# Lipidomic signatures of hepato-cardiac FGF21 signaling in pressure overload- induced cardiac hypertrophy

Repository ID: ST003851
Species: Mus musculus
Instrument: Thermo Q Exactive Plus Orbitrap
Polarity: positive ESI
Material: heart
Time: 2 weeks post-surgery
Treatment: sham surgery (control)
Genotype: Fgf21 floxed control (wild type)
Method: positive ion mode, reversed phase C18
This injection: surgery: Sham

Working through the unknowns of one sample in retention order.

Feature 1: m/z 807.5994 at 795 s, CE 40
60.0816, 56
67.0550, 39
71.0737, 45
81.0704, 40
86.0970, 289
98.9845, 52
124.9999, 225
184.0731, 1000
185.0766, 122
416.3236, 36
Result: A weak lead: PC O-38:7, C46H80NO7P, [M+NH4]+. Another ion of the same compound would help confirm this. The spectrum may be mixed.
Assigned peaks: 60.0816: C3H10N+; 81.0704: C6H9+; 86.0970: C5H12N+; 98.9845: H4O4P+; 124.9999: C2H6O4P+; 184.0731: C5H15NO4P+

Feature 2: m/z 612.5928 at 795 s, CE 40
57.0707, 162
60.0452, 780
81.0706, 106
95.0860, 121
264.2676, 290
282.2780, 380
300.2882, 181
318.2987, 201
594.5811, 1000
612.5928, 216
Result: A weak lead: Cer 38:0;O3, C38H77NO4, [M+H]+.
Assigned peaks: 57.0707: C4H9+; 60.0452: C2H6NO+; 81.0706: C6H9+; 95.0860: C7H11+; 594.5811: C38H76NO3+ loss of H2O; 612.5928: precursor

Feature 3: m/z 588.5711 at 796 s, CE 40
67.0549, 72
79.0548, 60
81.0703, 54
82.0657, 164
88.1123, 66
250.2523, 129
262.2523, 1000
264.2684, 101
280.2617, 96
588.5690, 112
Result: A weak lead: Cer 39:2;O2, C39H75NO3, [M+H-H2O]+.
Assigned peaks: 67.0549: C5H7+; 79.0548: C6H7+; 81.0703: C6H9+; 82.0657: C5H8N+; 88.1123: C5H14N+; 250.2523: C17H32N+; 262.2523: C18H32N+; 264.2684: C18H34N+; 588.5690: precursor

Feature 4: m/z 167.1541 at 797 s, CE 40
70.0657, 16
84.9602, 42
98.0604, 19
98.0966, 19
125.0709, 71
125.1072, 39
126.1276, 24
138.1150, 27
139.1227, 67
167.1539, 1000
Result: The ion is C10H19N2+.
Assigned peaks: 70.0657: C4H8N+ loss of C6H11N; 98.0966: C6H12N+ loss of C4H7N; 125.1072: C7H13N2+ loss of C3H6; 126.1276: C8H16N+ loss of C2H3N; 139.1227: C8H15N2+ loss of C2H4; 167.1539: precursor

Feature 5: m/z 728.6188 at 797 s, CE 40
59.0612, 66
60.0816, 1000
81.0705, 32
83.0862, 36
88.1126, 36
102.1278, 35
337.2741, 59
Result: Low-mass fragments fit 60.0816 C3H10N+, 59.0612 C2H7N2+.

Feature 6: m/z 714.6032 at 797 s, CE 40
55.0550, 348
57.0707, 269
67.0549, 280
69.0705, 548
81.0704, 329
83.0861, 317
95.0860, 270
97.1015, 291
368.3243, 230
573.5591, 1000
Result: Tentative formulas, best first: C45H80NO5+ 0.76. Under C45H80NO5+: peaks explained: 573.5591 C39H73O2+, 97.1015 C7H13+, 95.0860 C7H11+, 83.0861 C6H11+, 81.0704 C6H9+, 69.0705 C5H9+, 67.0549 C5H7+, 57.0707 C4H9+, 55.0550 C4H7+.

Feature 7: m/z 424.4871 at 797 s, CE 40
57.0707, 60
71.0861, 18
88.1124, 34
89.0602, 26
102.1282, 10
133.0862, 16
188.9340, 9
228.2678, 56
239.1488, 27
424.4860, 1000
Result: Tentative composition C29H62N+. The call may need more than this one scan.

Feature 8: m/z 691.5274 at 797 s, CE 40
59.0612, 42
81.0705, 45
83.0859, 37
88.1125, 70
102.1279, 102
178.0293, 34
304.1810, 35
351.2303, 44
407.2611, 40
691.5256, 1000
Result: The ion is C43H72NaO5+. Another ion of the same compound would help confirm this.
